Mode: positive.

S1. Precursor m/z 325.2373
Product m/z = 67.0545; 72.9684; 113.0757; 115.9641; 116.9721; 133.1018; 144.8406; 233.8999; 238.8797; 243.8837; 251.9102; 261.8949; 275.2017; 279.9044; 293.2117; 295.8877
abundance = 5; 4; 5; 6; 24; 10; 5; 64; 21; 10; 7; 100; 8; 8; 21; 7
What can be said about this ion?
Ion formula probably C19H33O4+. This scan alone may not settle the call. Much of the strong signal is not assigned to this ion. RT 429 s.

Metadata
Sample origin: Mus musculus
Acquired on: Q Exactive
Preparation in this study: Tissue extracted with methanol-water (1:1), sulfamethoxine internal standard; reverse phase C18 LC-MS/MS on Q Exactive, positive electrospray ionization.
Run details: sex: female; material: vagina; extract: methanol-water (1:1); method: C18 reverse phase, positive ESI, Q Exactive
Title: ABX 3D Mouse Plates 17-21
Tags: Antibiotics, mouse models
Accession: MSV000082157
